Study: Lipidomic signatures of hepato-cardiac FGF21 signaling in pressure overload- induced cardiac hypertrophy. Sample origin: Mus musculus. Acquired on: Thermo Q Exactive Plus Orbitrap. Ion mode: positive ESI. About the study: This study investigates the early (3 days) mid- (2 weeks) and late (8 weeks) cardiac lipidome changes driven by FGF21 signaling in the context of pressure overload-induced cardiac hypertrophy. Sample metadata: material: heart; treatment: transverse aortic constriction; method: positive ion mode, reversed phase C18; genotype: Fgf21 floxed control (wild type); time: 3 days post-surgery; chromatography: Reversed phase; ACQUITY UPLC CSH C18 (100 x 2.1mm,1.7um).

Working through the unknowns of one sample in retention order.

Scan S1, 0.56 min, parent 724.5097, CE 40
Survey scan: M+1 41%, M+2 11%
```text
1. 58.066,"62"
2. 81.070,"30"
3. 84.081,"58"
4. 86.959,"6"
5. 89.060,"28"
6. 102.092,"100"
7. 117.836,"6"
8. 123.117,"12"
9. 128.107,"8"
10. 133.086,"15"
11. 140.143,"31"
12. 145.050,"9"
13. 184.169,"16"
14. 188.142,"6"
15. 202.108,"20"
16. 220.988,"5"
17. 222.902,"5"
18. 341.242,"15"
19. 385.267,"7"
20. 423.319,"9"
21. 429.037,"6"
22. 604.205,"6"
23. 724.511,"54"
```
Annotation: Fragments with one fitting formula: 140.143 C9H18N+, 123.117 C9H15+, 89.060 C4H9O2+, 84.081 C5H10N+, 81.070 C6H9+, 58.066 C3H8N+. Ranked ion formulas (unconfirmed): C37H75NO10P+ 0.43.

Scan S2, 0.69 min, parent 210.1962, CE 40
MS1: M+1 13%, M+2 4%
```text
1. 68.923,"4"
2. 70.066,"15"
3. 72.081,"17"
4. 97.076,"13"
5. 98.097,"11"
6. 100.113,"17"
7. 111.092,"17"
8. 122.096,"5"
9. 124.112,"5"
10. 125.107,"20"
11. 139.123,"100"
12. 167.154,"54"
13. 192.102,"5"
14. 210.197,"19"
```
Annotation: Ion C12H24N3+, likely [M+H]+ of C12H23N3; structure open.
Peak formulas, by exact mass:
- 70.066 = C4H8N+
- 72.081 = C4H10N+
- 97.076 = C5H9N2+
- 98.097 = C6H12N+
- 100.113 = C6H14N+
- 111.092 = C6H11N2+ loss of C6H13N
- 122.096 = C8H12N+ loss of C4H12N2
- 124.112 = C8H14N+ loss of C4H10N2
- 125.107 = C7H13N2+ loss of C5H11N
- 139.123 = C8H15N2+ loss of C4H9N
- 167.154 = C10H19N2+ loss of C2H5N
- 210.197 = C12H24N3+ precursor

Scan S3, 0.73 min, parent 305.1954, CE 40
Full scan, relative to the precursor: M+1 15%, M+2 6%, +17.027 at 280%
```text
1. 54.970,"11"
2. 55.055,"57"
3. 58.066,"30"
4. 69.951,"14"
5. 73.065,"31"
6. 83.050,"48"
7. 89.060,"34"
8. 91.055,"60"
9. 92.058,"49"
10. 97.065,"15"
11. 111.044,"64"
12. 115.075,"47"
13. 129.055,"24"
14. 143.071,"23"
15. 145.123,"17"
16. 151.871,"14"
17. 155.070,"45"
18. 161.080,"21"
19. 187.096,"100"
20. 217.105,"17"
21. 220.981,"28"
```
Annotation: Ion C15H29O6+, likely [M+H]+ of C15H28O6; structure open. Likely class: Fatty Acyls.
Peak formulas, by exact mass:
- 55.055 = C4H7+
- 73.065 = C4H9O+
- 83.050 = C5H7O+
- 89.060 = C4H9O2+
- 91.055 = C7H7+
- 97.065 = C6H9O+
- 111.044 = C6H7O2+
- 115.075 = C6H11O2+
- 129.055 = C6H9O3+
- 143.071 = C7H11O3+
- 145.123 = C8H17O2+
- 155.070 = C8H11O3+

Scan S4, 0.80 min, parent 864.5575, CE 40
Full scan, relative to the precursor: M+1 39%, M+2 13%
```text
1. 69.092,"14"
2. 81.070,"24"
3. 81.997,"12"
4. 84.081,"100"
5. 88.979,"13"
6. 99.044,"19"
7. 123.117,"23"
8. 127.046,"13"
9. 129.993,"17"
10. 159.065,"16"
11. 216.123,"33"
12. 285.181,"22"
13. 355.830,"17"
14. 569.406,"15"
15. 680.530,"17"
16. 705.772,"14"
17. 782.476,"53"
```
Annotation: Fragments with one fitting formula: 123.117 C9H15+, 84.081 C5H10N+, 81.070 C6H9+.

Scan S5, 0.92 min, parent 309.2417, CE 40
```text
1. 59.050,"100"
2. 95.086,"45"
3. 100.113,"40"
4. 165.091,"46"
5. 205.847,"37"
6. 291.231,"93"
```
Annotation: Ion formula probably C19H33O3+. The spectrum may be mixed.
Peak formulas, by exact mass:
- 59.050 = C3H7O+
- 95.086 = C7H11+
- 165.091 = C10H13O2+
- 291.231 = C19H31O2+ loss of H2O

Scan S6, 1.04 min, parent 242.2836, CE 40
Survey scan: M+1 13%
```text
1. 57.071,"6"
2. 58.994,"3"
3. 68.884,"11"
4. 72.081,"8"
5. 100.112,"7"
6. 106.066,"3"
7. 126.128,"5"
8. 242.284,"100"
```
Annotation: Ion formula probably C16H36N+.

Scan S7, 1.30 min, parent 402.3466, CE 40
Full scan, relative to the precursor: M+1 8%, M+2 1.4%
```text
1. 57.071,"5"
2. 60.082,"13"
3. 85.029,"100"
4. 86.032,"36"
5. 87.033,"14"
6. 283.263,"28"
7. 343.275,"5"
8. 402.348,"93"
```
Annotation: Fragments with one fitting formula: 85.029 C4H5O2+, 60.082 C3H10N+, 57.071 C4H9+.

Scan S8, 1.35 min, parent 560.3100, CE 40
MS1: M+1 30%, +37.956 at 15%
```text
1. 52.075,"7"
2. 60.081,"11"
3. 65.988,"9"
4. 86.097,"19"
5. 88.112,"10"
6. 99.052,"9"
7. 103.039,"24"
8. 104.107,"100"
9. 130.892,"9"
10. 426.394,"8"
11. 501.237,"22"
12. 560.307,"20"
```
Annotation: Probably LPC 18:1, C26H52NO7P, as [M+K]+.
Peak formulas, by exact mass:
- 60.081 = C3H10N+
- 86.097 = C5H12N+
- 88.112 = C5H14N+
- 103.039 = C4H7O3+
- 104.107 = C5H14NO+
- 501.237 = C23H43KO7P+ loss of C3H9N
- 560.307 = C26H52KNO7P+ precursor

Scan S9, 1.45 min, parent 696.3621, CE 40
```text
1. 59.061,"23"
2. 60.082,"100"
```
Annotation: Fragments with one fitting formula: 60.082 C3H10N+, 59.061 C2H7N2+. The spectrum may be mixed.

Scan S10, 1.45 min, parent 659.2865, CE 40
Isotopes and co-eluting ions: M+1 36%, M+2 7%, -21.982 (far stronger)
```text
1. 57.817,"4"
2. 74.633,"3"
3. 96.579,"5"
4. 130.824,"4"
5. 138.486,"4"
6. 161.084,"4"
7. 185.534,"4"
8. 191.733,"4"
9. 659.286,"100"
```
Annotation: Ion formula probably C33H50NaO8P2+. This ion alone may not settle the call.

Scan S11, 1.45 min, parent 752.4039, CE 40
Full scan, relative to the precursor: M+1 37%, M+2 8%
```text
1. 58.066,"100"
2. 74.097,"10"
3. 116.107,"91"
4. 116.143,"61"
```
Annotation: Fragments with one fitting formula: 116.143 C7H18N+, 74.097 C4H12N+, 58.066 C3H8N+. Ranked ion formulas (unconfirmed): C35H62NO16+ 0.40.

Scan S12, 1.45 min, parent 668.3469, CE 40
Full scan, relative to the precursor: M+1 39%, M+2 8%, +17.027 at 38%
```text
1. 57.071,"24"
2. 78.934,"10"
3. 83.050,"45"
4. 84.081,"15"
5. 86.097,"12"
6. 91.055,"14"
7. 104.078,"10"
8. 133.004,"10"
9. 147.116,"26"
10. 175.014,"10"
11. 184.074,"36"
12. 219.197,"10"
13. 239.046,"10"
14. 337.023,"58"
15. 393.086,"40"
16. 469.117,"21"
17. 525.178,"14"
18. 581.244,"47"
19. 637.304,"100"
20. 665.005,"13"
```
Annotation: Fragments with one fitting formula: 147.116 C11H15+, 91.055 C7H7+, 86.097 C5H12N+, 84.081 C5H10N+, 83.050 C5H7O+, 57.071 C4H9+.

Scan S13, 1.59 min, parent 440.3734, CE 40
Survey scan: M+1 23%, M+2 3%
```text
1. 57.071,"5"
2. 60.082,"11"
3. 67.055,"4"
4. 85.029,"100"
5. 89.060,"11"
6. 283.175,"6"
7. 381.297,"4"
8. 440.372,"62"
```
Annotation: Ranked ion formulas (unconfirmed): C26H50NO4+ 0.89. Top candidate: [M+H]+ of C26H49NO4. If C26H50NO4+: peaks explained: 85.029 C4H5O2+, 67.055 C5H7+, 60.082 C3H10N+, 57.071 C4H9+.

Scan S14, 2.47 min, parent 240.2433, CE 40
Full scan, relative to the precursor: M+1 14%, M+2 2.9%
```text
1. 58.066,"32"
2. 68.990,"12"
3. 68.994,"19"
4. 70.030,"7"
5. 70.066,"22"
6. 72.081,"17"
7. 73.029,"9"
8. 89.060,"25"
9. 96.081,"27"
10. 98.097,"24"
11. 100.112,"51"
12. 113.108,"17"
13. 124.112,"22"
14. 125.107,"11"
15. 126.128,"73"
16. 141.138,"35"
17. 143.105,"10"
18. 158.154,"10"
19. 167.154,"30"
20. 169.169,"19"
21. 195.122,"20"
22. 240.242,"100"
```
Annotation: Fragments with one fitting formula: 141.138 C8H17N2+, 126.128 C8H16N+, 125.107 C7H13N2+, 124.112 C8H14N+, 113.108 C6H13N2+, 100.112 C6H14N+, 98.097 C6H12N+, 96.081 C6H10N+, 72.081 C4H10N+, 70.066 C4H8N+, 58.066 C3H8N+. Ranked ion formulas (unconfirmed): C14H30N3+ 0.34.

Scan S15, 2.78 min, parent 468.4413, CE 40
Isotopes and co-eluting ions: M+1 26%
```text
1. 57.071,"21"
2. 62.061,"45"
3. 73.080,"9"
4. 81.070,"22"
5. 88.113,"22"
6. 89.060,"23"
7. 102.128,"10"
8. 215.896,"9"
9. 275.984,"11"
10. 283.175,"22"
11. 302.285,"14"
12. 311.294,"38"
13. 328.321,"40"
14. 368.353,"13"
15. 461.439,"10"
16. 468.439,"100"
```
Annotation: Ranked ion formulas (unconfirmed): C29H58NO3+ 0.87. Top candidate: [M+H]+ of C29H57NO3. If C29H58NO3+: fragments: 368.353 C23H46NO2+, 328.321 C20H42NO2+, 311.294 C20H39O2+, 102.128 C6H16N+, 88.113 C5H14N+, 81.070 C6H9+, 62.061 C2H8NO+, 57.071 C4H9+.

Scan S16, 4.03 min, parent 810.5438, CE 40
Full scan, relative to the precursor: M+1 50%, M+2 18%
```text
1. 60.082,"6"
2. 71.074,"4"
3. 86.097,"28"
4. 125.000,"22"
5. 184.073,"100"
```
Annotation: Ion formula probably C48H77NO7P+. This ion alone may not settle the call.
Peak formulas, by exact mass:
- 60.082 = C3H10N+
- 86.097 = C5H12N+
- 125.000 = C2H6O4P+
- 184.073 = C5H15NO4P+
